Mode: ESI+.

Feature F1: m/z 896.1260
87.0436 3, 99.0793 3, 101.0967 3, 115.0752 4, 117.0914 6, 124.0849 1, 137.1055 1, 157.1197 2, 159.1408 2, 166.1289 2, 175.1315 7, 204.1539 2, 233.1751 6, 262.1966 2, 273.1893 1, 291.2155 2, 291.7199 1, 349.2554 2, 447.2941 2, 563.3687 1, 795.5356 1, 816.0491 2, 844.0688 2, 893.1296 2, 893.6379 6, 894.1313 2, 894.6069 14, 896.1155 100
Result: Low-mass fragments fit 117.0914 C6H13O2+, 115.0752 C6H11O2+, 87.0436 C4H7O2+. It comes off at 8.7 min.

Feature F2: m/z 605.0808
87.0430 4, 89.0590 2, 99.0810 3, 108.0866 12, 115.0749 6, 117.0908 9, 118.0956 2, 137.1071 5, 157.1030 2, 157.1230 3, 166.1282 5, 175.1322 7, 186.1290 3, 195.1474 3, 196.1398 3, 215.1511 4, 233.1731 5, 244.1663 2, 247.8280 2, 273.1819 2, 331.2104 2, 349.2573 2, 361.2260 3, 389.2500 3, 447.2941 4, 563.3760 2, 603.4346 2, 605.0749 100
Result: Low-mass fragments fit 137.1071 C8H13N2+, 117.0908 C6H13O2+, 99.0810 C6H11O+, 89.0590 C4H9O2+. It comes off at 8.7 min.

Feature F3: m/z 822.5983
87.0429 27 [C4H7O2+], 99.0810 34 [C6H11O+], 101.0978 31, 108.0863 29, 115.0749 28 [C6H11O2+], 117.0904 89 [C6H13O2+], 118.0943 13, 137.1065 29, 157.1225 36 [C9H17O2+], 159.1369 11 [C9H19O2+], 166.1271 18, 175.1326 100 [C9H19O3+], 195.1503 17, 204.1545 41, 224.1661 11, 233.1743 87 [C12H25O4+], 262.1967 43, 291.2164 45 [C15H31O5+], 291.7201 16, 309.2266 12, 320.2355 14, 349.2585 9, 367.2655 9, 425.3095 13, 819.6116 45, 819.8688 9, 820.5547 13, 820.6207 20
Result: Best ion formula, uncertain: C47H85NO8P+. It comes off at 8.6 min.

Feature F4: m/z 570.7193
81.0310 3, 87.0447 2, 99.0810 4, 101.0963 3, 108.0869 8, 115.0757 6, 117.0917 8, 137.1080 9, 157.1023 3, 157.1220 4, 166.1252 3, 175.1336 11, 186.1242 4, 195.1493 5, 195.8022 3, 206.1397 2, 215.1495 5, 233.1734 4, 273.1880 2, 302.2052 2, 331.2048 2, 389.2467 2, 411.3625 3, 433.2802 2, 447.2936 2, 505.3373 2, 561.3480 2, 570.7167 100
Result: Low-mass fragments fit 157.1220 C9H17O2+, 115.0757 C6H11O2+, 101.0963 C6H13O+, 99.0810 C6H11O+. It comes off at 8.7 min.

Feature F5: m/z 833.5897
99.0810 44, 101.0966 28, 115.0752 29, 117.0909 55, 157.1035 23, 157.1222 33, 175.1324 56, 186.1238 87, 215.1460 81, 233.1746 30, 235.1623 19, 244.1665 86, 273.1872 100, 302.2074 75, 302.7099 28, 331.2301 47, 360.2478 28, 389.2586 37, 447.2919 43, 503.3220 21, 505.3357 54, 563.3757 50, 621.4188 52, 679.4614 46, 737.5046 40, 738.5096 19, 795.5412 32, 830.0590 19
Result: Low-mass fragments fit 157.1222 C9H17O2+, 117.0909 C6H13O2+, 115.0752 C6H11O2+, 101.0966 C6H13O+, 99.0810 C6H11O+. It comes off at 8.6 min.

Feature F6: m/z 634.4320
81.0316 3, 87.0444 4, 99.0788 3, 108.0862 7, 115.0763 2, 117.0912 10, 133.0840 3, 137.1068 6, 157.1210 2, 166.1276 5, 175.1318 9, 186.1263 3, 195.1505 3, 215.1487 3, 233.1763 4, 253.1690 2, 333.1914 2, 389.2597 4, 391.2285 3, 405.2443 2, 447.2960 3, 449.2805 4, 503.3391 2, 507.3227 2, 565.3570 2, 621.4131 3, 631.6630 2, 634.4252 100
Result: Low-mass fragments fit 137.1068 C8H13N2+, 117.0912 C6H13O2+, 87.0444 C4H7O2+. It comes off at 8.6 min.

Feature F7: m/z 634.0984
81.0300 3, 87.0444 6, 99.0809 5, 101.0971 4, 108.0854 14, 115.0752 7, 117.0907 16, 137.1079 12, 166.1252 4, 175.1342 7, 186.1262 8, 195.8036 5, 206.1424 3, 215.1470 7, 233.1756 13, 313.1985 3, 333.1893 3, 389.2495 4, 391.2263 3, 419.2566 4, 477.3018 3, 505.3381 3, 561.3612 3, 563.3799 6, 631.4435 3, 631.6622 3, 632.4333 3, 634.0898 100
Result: Low-mass fragments fit 117.0907 C6H13O2+, 115.0752 C6H11O2+, 99.0809 C6H11O+, 87.0444 C4H7O2+. It comes off at 8.6 min.

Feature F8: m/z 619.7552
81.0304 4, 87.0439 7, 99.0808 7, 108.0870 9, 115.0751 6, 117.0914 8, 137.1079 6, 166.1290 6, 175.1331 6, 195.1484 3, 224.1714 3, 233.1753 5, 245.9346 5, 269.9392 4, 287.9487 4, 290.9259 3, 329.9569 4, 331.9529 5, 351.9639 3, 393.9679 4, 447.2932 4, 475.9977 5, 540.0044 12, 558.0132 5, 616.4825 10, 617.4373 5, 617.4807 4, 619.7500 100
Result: Likely inorganic or metal-containing ion. A better scan would help confirm this. It comes off at 8.7 min.

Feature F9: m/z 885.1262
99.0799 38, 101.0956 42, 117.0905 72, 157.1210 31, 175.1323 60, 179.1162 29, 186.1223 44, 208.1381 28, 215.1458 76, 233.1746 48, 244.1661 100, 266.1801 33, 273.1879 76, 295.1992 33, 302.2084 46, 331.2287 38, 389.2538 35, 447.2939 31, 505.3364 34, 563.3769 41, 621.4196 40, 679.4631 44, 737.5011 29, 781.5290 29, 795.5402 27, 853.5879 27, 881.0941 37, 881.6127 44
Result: No annotation. It comes off at 8.8 min.

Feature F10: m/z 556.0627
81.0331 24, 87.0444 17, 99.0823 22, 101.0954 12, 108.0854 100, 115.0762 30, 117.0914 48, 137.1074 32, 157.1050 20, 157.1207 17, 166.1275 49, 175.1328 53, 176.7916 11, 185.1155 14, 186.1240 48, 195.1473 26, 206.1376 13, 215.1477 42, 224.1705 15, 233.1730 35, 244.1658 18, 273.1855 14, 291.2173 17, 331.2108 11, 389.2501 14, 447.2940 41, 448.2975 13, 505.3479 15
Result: Low-mass fragments fit 137.1074 C8H13N2+, 117.0914 C6H13O2+, 87.0444 C4H7O2+, 81.0331 C5H5O+. It comes off at 8.7 min.

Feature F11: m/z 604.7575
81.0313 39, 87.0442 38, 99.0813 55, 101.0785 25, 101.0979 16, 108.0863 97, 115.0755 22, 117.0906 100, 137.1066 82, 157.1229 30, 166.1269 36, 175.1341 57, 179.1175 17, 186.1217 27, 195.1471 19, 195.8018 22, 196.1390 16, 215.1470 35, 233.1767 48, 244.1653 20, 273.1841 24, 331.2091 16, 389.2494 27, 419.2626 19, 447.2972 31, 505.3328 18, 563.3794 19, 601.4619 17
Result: Low-mass fragments fit 137.1066 C8H13N2+, 117.0906 C6H13O2+, 115.0755 C6H11O2+, 87.0442 C4H7O2+. It comes off at 8.7 min.

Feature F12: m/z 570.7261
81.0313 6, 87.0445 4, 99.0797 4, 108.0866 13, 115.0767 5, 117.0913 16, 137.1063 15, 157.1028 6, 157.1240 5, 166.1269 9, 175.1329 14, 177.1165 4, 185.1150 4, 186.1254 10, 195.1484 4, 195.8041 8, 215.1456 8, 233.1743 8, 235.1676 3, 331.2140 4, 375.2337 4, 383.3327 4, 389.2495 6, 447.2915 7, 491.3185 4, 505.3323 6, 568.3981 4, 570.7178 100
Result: Low-mass fragments fit 137.1063 C8H13N2+, 117.0913 C6H13O2+, 87.0445 C4H7O2+. It comes off at 8.6 min.

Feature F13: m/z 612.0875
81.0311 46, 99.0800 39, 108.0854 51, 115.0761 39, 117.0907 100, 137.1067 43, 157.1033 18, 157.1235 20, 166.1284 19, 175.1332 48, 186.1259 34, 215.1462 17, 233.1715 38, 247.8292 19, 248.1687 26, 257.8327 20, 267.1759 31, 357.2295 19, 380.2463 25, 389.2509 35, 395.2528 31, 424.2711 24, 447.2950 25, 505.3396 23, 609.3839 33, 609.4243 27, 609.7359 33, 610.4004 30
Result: Low-mass fragments fit 137.1067 C8H13N2+, 117.0907 C6H13O2+. It comes off at 8.7 min.

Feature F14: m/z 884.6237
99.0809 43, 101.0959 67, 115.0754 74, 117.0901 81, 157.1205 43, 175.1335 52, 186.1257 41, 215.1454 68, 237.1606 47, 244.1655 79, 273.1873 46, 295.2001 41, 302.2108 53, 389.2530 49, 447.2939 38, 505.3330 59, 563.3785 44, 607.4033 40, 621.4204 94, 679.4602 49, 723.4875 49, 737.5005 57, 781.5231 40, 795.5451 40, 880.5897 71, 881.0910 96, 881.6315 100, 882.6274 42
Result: Low-mass fragments fit 115.0754 C6H11O2+, 101.0959 C6H13O+, 99.0809 C6H11O+. It comes off at 8.7 min.

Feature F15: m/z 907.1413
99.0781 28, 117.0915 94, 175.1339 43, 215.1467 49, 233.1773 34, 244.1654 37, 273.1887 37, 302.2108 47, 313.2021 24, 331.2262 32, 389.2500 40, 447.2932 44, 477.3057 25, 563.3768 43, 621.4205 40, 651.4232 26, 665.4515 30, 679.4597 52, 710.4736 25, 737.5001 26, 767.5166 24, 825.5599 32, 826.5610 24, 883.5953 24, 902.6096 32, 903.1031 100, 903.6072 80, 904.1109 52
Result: Low-mass fragments fit 117.0915 C6H13O2+. It comes off at 8.7 min.

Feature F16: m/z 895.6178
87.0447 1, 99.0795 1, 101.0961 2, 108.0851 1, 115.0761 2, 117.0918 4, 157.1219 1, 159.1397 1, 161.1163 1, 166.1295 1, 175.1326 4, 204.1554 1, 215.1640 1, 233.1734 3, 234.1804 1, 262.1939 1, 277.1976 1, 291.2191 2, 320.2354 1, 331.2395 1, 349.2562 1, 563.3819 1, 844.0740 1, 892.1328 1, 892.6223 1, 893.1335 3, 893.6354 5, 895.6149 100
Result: Low-mass fragments fit 157.1219 C9H17O2+, 101.0961 C6H13O+. It comes off at 8.7 min.

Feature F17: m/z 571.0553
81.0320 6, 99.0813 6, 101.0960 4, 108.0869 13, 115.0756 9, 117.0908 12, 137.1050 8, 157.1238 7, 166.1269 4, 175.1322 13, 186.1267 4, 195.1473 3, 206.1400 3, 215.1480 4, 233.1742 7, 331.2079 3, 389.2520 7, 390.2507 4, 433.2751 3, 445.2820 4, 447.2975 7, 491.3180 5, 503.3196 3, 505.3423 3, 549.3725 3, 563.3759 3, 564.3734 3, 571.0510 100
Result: Low-mass fragments fit 117.0908 C6H13O2+, 115.0756 C6H11O2+, 101.0960 C6H13O+. It comes off at 8.6 min.

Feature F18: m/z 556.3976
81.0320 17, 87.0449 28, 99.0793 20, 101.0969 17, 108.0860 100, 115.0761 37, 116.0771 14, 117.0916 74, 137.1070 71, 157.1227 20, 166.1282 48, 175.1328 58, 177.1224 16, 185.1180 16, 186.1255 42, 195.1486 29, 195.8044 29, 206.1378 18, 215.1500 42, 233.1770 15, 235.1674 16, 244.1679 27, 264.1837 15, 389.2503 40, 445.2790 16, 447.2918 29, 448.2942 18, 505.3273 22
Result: Low-mass fragments fit 157.1227 C9H17O2+, 137.1070 C8H13N2+. It comes off at 8.7 min.

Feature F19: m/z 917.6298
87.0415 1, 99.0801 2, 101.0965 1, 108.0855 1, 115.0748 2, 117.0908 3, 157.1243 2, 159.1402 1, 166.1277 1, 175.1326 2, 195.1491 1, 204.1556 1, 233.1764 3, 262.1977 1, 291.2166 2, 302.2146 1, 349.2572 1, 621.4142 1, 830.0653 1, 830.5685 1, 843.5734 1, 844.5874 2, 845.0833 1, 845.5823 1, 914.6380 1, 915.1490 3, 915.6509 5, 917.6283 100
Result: Low-mass fragments fit 117.0908 C6H13O2+, 101.0965 C6H13O+. It comes off at 8.7 min.
